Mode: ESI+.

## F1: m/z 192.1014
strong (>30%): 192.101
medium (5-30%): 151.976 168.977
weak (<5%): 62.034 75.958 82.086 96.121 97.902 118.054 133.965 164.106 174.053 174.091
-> Ion formula probably C11H14NO2+. tR 3.1 min.

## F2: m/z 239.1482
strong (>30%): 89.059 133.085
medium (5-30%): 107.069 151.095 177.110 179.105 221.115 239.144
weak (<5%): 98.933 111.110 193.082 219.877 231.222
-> [M+H]+ of C10H22O6; best candidate, uncertain: pentaethylene glycol, OCCOCCOCCOCCOCCO. Class: Organooxygen compounds. tR 4.9 min.
Ranked candidates for C10H22O6 [M+H]+: pentaethylene glycol, OCCOCCOCCOCCOCCO, p=0.61 | not listed, p=0.39
Peak assignments: 89.059 C4H9O2+ | 107.069 C4H11O3+ | 133.085 C6H13O3+ | 151.095 C6H15O4+ (loss of C4H8O2)

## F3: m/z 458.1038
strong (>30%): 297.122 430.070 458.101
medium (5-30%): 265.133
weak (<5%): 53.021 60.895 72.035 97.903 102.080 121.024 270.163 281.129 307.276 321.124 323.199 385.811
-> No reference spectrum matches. Formula candidates: C18H24N3O7S2+ 0.25. Losses from the precursor: C2H4 to 430.070. tR 2.7 min.

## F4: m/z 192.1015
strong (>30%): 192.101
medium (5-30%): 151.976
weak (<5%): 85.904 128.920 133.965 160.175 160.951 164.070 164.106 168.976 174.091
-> Composition C11H14NO2+; not identified further. tR 2.3 min.

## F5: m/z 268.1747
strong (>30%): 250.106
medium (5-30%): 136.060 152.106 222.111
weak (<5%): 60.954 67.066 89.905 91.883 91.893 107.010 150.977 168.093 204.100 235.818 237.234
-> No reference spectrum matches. No formula scored well. Low-mass fragments fit 136.060 C5H6N5+. tR 2.0 min.

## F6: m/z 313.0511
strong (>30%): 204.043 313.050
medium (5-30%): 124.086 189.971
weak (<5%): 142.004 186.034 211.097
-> [M+H]+ of C12H13ClN4O2S; best candidate, uncertain: Cc1cc(C)nc(NS(=O)(=O)c2ccc(N)c(Cl)c2)n1. Class: Benzene and substituted derivatives. tR 5.0 min.
Ranked candidates for C12H13ClN4O2S [M+H]+: Cc1cc(C)nc(NS(=O)(=O)c2ccc(N)c(Cl)c2)n1, p=0.54 | Cc1cc(C)nc(NS(=O)(=O)c2ccc(N)cc2Cl)n1, p=0.16 | Cc1cc(C)nc(NS(=O)(=O)c2ccc(NCl)cc2)n1, p=0.04 | not listed, p=0.26
Peak assignments: 124.086 C6H10N3+ | 189.971 C6H5ClNO2S+ | 204.043 C11H9ClN2+• | 211.097 C12H11N4+ | 313.050 C12H14ClN4O2S+ precursor

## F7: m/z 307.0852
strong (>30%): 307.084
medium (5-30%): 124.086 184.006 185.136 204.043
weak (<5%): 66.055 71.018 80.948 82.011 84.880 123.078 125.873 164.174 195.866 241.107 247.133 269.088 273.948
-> [M+H]+ of C13H14N4O3S; best candidate, uncertain: Cc1cc(C)nc(NS(=O)(=O)c2ccc(NC=O)cc2)n1. Class: Benzene and substituted derivatives. This scan alone may not settle the call. tR 3.3 min.
Ranked candidates for C13H14N4O3S [M+H]+: Cc1cc(C)nc(NS(=O)(=O)c2ccc(NC=O)cc2)n1, p=0.67 | not listed, p=0.33
Peak assignments: 123.078 C6H9N3+• | 124.086 C6H10N3+ | 184.006 C7H6NO3S+ | 204.043 C6H10N3O3S+ | 241.107 C13H13N4O+ (loss of H2O2S) | 307.084 C13H15N4O3S+ precursor

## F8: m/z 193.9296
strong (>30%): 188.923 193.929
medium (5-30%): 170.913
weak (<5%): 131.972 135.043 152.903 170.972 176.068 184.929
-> Reads as inorganic or metal-containing ion. tR 0.6 min.

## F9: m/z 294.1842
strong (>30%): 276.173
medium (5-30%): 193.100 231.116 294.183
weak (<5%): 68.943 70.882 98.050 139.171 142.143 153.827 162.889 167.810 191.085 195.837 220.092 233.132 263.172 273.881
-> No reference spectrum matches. Formula candidates: C20H24NO+ 0.93. Top candidate: [M+H]+ of C20H23NO. If C20H24NO+: main product ions: 276.173 C20H22N+, 231.116 C18H15+, 193.100 C15H13+. Losses from the precursor: H2O to 276.173. tR 5.0 min.

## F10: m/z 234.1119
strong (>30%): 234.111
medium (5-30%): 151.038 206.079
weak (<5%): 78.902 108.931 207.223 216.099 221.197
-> Ion formula probably C13H16NO3+. tR 2.4 min.
Peak assignments: 151.038 C8H7O3+ (loss of C5H9N) | 206.079 C11H12NO3+ (loss of C2H4) | 234.111 C13H16NO3+ precursor

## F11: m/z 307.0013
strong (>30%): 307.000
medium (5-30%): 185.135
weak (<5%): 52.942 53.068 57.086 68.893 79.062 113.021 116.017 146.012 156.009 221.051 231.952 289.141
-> Ion formula probably C10H9ClN4NaO2S+. This ion alone may not settle the call. tR 4.1 min.

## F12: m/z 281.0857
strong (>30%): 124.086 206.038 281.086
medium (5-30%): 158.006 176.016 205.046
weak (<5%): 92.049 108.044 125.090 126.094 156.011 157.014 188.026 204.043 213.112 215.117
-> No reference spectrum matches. No formula scored well. Low-mass fragments fit 124.086 C6H10N3+, 108.044 C6H6NO+. tR 3.5 min.

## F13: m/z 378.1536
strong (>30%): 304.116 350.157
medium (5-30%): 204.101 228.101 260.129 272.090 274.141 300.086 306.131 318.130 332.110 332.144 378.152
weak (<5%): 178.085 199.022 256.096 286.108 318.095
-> C19H24NO7+; most likely C19H23NO7 as [M+H]+. No structure assigned. tR 5.2 min.
Peak assignments: 178.085 C10H12NO2+ | 199.022 C8H7O6+ | 204.101 C12H14NO2+ | 228.101 C14H14NO2+ | 256.096 C15H14NO3+ | 272.090 C15H14NO4+ | 304.116 C16H18NO5+ (loss of C3H6O2) | 306.131 C16H20NO5+ (loss of C3H4O2) | 318.095 C16H16NO6+ (loss of C3H8O) | 332.110 C17H18NO6+ (loss of C2H6O) | 350.157 C18H24NO6+ (loss of CO) | 378.152 C19H24NO7+ precursor

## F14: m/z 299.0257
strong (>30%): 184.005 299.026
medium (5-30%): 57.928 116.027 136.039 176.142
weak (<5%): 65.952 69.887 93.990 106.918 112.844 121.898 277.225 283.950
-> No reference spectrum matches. Formula candidates: C10H11N4O3S2+ 0.13. tR 3.8 min.

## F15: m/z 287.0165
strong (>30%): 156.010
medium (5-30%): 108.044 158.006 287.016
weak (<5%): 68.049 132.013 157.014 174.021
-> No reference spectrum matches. Formula candidates: C15H6ClF2N2+ 0.16. Low-mass fragments fit 108.044 C6H6NO+. tR 4.1 min.

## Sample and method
MS platform: LTQ Orbitrap Elite
Run details: run type: pooled QC
Study: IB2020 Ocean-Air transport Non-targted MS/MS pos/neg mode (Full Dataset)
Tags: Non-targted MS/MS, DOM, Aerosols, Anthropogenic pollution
